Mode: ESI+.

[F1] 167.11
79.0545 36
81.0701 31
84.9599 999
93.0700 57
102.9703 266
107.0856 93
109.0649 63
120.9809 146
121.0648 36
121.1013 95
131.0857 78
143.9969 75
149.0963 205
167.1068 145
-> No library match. Formula: undetermined. RT 7.1 min.

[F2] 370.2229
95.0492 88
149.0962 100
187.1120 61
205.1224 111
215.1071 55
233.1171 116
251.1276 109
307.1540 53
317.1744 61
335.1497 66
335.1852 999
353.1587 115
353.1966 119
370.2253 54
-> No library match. Formula: undetermined. By mass alone: 149.0962 C10H13O+, 95.0492 C6H7O+. RT 7.4 min.

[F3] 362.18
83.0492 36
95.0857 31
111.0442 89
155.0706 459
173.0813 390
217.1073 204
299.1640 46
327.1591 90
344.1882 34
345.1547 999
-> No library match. Formula: undetermined. By mass alone: 173.0813 C8H13O4+, 155.0706 C8H11O3+, 111.0442 C6H7O2+. RT 7.5 min.

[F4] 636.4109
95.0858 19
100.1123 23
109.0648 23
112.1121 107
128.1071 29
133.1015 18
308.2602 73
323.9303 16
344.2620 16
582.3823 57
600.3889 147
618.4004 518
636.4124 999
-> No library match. Formula: undetermined. By mass alone: 128.1071 C7H14NO+, 112.1121 C7H14N+. RT 7.4 min.

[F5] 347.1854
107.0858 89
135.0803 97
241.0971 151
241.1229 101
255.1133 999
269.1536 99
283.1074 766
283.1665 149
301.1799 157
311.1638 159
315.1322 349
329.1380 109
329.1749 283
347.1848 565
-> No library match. Formula: undetermined. By mass alone: 135.0803 C9H11O+, 107.0858 C8H11+. RT 7.2 min.

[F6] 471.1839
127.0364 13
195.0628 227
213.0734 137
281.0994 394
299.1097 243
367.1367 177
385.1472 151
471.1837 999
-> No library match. Formula: undetermined. RT 7.2 min.

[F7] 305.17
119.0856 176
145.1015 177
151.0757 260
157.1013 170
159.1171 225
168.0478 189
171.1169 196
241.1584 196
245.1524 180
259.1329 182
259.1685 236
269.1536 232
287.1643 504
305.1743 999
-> Likely calcium adduct ion: CaC13H31NO2S+. RT 7.1 min.

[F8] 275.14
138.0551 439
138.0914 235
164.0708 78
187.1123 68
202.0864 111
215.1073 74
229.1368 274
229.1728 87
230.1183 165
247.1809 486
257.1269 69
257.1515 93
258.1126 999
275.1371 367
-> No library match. Formula: undetermined. By mass alone: 138.0914 C8H12NO+, 138.0551 C7H8NO2+. RT 7.3 min.

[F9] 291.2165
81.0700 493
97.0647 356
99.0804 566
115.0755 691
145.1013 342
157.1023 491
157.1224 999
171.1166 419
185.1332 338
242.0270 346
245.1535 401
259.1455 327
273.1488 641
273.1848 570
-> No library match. Formula: undetermined. By mass alone: 157.1224 C9H17O2+, 115.0755 C6H11O2+, 99.0804 C6H11O+, 81.0700 C6H9+. RT 7.4 min.

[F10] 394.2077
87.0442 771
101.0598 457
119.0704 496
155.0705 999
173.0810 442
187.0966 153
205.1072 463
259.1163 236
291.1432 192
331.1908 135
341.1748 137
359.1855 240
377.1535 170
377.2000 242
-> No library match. Formula: undetermined. By mass alone: 173.0810 C8H13O4+, 155.0705 C8H11O3+, 119.0704 C5H11O3+, 101.0598 C5H9O2+, 87.0442 C4H7O2+. RT 7.5 min.

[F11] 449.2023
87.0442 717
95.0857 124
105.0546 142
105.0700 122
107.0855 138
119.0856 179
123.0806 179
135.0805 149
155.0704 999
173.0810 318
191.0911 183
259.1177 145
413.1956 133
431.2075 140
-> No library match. Formula: undetermined. By mass alone: 173.0810 C8H13O4+, 155.0704 C8H11O3+, 135.0805 C9H11O+, 123.0806 C8H11O+, 119.0856 C9H11+, 107.0855 C8H11+, 105.0700 C8H9+, 105.0546 C4H9O3+, 95.0857 C7H11+, 87.0442 C4H7O2+. RT 7.2 min.

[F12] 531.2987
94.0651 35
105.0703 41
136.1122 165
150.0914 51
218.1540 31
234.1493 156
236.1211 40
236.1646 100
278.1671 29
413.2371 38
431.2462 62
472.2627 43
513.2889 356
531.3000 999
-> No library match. Formula: undetermined. By mass alone: 150.0914 C9H12NO+, 136.1122 C9H14N+, 105.0703 C8H9+, 94.0651 C6H8N+. RT 7.3 min.

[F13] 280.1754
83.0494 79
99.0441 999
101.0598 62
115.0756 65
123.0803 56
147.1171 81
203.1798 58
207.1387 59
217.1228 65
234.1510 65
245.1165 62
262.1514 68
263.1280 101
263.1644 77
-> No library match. Formula: undetermined. By mass alone: 115.0756 C6H11O2+, 101.0598 C5H9O2+. RT 7.2 min.

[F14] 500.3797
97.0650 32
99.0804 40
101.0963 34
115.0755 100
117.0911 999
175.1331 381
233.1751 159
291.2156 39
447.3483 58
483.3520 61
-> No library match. Formula: undetermined. By mass alone: 117.0911 C6H13O2+, 115.0755 C6H11O2+. RT 7.7 min.

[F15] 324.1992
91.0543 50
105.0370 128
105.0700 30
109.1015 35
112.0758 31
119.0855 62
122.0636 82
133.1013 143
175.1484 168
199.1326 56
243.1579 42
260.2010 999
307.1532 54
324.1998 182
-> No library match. Formula: undetermined. By mass alone: 133.1013 C10H13+, 119.0855 C9H11+. RT 7.6 min.

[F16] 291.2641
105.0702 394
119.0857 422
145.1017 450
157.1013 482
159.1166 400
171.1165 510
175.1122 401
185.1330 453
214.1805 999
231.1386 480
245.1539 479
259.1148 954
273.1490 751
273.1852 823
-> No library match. Formula: undetermined. RT 7.7 min.

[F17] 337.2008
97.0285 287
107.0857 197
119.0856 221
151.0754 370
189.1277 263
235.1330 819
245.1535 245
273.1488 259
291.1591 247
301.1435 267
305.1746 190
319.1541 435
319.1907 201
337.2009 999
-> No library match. Formula: undetermined. By mass alone: 119.0856 C9H11+, 107.0857 C8H11+, 97.0285 C5H5O2+. RT 7.1 min.

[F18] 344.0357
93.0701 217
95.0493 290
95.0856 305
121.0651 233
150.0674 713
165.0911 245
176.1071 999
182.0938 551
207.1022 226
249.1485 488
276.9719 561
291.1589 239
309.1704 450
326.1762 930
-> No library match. Formula: undetermined. By mass alone: 121.0651 C8H9O+, 95.0856 C7H11+, 95.0493 C6H7O+, 93.0701 C7H9+. RT 7.7 min.

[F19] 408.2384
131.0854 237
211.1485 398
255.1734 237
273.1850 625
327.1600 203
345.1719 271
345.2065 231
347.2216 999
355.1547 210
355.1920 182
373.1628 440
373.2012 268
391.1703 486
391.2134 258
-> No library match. Formula: undetermined. By mass alone: 131.0854 C10H11+. RT 7.4 min.

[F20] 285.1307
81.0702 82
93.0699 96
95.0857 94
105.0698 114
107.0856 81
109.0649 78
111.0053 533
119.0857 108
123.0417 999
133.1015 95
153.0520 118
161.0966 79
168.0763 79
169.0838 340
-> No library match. Formula: undetermined. By mass alone: 168.0763 C7H10N3O2+, 133.1015 C10H13+, 119.0857 C9H11+, 109.0649 C7H9O+, 107.0856 C8H11+, 105.0698 C8H9+, 95.0857 C7H11+, 93.0699 C7H9+, 81.0702 C6H9+. RT 7.1 min.

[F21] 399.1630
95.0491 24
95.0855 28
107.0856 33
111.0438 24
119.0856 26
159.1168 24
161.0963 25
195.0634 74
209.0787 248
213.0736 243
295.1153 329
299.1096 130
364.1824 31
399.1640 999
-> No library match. Formula: undetermined. By mass alone: 159.1168 C12H15+, 119.0856 C9H11+, 111.0438 C6H7O2+, 107.0856 C8H11+, 95.0855 C7H11+, 95.0491 C6H7O+. RT 7.5 min.

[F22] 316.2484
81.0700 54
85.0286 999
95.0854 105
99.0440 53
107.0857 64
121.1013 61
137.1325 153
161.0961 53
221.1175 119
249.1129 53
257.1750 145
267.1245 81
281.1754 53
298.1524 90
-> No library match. Formula: undetermined. By mass alone: 137.1325 C10H17+, 107.0857 C8H11+, 99.0440 C5H7O2+, 95.0854 C7H11+, 85.0286 C4H5O2+, 81.0700 C6H9+. RT 7.6 min.

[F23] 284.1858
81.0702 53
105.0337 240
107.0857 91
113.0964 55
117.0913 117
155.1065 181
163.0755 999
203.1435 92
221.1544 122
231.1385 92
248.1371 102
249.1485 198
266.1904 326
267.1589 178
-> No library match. Formula: undetermined. By mass alone: 155.1065 C9H15O2+, 117.0913 C6H13O2+, 113.0964 C7H13O+, 107.0857 C8H11+, 81.0702 C6H9+. RT 7.5 min.

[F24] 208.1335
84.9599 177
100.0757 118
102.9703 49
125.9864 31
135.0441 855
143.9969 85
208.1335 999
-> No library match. Formula: undetermined. By mass alone: 100.0757 C5H10NO+. RT 7.3 min.

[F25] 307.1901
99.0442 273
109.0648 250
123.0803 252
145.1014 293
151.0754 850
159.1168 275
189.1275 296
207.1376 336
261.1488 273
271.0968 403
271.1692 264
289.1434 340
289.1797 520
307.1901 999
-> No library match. Formula: undetermined. By mass alone: 159.1168 C12H15+, 145.1014 C11H13+, 123.0803 C8H11O+, 109.0648 C7H9O+, 99.0442 C5H7O2+. RT 7.2 min.

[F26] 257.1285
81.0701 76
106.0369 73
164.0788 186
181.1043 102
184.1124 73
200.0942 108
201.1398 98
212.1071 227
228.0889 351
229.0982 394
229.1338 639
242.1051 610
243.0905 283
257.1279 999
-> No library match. Formula: undetermined. By mass alone: 81.0701 C6H9+. RT 7.3 min.

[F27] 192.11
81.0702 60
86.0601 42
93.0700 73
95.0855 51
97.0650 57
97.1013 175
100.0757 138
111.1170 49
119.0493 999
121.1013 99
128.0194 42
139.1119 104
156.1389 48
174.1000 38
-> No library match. Formula: undetermined. By mass alone: 100.0757 C5H10NO+, 97.1013 C7H13+, 97.0650 C6H9O+, 95.0855 C7H11+, 93.0700 C7H9+, 81.0702 C6H9+. RT 7.6 min.

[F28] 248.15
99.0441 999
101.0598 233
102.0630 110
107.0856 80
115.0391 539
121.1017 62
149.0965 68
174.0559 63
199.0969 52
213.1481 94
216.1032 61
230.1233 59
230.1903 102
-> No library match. Formula: undetermined. By mass alone: 115.0391 C5H7O3+, 101.0598 C5H9O2+, 99.0441 C5H7O2+. RT 7.2 min.

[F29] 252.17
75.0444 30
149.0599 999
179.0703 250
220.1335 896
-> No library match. Formula: undetermined. RT 7.2 min.

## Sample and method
Source given for the study: environmental samples
Mass spectrometer: Q Exactive
Material: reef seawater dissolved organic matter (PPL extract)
Extract: solid-phase extraction (PPL)
Setting: coral reef, Moorea
Data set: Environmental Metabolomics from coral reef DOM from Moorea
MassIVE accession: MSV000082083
